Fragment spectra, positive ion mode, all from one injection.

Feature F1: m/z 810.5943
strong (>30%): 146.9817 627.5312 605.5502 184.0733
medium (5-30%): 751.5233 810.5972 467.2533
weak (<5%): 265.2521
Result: Ion formula C44H86NNaO8P+; adduct and structure open. This scan alone may not settle the call. Confidence 0.92. Elutes at 1311 s.
Peaks: 146.9817 C2H5NaO4P+; 467.2533 C23H41NaO6P+; 605.5502 C39H73O4+; 627.5312 C39H72NaO4+; 751.5233 C41H77NaO8P+ loss of C3H9N; 810.5972 C44H86NNaO8P+ (precursor)

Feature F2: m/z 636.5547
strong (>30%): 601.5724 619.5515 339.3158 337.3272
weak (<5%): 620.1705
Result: Likely inorganic or metal-containing ion. Confidence 0.80. Elutes at 1338 s.

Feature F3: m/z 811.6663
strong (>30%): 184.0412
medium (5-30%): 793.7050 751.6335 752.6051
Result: Ion formula probably C47H92N2O6P+. Elutes at 1340 s.

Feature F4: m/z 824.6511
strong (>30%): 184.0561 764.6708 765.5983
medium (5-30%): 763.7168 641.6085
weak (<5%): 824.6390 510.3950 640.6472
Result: Ion formula probably C48H91NO7P+. This scan alone may not settle the call. Elutes at 1348 s.

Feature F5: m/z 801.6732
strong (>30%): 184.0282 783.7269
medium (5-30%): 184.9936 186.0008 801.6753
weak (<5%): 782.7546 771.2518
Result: Likely the lipid SM 41:2;O2 (C46H91N2O6P, [M+H]+). The selected precursor is its M+2 isotope peak. Confidence 0.84. Elutes at 1345 s.

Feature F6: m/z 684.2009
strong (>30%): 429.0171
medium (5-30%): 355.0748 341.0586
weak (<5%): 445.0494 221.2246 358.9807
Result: Likely siloxane background ion. This scan alone may not settle the call. Confidence 0.93. Elutes at 1290 s.

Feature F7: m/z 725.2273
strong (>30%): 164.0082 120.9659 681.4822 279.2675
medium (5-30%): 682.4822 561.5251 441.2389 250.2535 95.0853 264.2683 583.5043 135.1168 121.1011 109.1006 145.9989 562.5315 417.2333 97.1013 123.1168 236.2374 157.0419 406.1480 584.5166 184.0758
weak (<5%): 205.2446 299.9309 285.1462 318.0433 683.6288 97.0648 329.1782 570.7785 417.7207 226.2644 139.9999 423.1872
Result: Fragments with one fitting formula: 135.1168 C10H15+, 123.1168 C9H15+, 121.1011 C9H13+, 109.1006 C8H13+, 97.1013 C7H13+, 95.0853 C7H11+. Elutes at 1294 s.

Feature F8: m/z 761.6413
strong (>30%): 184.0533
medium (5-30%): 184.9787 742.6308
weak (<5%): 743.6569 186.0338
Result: Ion formula probably C43H88N2O6P+. The selected precursor is its M+2 isotope peak. Elutes at 1310 s.

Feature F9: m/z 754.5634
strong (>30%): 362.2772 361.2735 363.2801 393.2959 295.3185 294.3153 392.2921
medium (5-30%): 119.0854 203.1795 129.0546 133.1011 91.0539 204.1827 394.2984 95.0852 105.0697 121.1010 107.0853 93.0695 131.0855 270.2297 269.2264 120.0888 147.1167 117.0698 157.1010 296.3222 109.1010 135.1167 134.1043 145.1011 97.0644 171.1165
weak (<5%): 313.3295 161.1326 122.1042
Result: Fragments with one fitting formula: 171.1165 C13H15+, 157.1010 C12H13+, 147.1167 C11H15+, 145.1011 C11H13+, 135.1167 C10H15+, 133.1011 C10H13+, 131.0855 C10H11+, 129.0546 C6H9O3+, 121.1010 C9H13+, 119.0854 C9H11+, 117.0698 C9H9+, 109.1010 C8H13+, 107.0853 C8H11+, 105.0697 C8H9+, 97.0644 C6H9O+, 95.0852 C7H11+, 93.0695 C7H9+, 91.0539 C7H7+. Elutes at 1301 s.

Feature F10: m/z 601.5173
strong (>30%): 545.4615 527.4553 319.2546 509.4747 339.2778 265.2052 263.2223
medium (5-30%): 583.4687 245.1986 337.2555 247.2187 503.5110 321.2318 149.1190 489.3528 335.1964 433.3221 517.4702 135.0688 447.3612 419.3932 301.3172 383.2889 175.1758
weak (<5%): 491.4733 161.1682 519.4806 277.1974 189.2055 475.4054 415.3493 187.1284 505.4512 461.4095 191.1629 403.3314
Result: Ion formula probably C39H69O4+. This scan alone may not settle the call. Elutes at 1340 s.

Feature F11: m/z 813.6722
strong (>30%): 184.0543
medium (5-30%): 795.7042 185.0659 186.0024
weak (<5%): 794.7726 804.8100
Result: Ion formula probably C47H92N2O6P+. The selected precursor is its M+2 isotope peak. Elutes at 1325 s.

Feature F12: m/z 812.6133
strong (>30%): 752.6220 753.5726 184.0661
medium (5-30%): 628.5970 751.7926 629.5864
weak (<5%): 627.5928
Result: Ion formula C46H87NO8P+; adduct and structure open. This scan alone may not settle the call. Elutes at 1307 s.

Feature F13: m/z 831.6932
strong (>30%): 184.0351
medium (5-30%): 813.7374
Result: Ion formula probably C47H96N2O7P+. This scan alone may not settle the call. Elutes at 1343 s.

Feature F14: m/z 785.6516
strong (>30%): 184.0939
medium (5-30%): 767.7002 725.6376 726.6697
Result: Ion formula probably C45H90N2O6P+. Elutes at 1347 s.

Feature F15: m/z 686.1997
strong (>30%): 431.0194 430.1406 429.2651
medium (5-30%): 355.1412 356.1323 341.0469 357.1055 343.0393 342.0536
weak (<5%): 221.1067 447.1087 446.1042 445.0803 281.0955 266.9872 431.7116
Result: Likely siloxane background ion. This scan alone may not settle the call. Confidence 0.93. Elutes at 1290 s.

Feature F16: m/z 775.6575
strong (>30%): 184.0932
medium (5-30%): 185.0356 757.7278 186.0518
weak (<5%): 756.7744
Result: Ion formula probably C44H90N2O6P+. The selected precursor is its M+2 isotope peak. Elutes at 1350 s.

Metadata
Sample origin: Homo sapiens
Extract: modified Folch chloroform/methanol
Material: plasma
Method: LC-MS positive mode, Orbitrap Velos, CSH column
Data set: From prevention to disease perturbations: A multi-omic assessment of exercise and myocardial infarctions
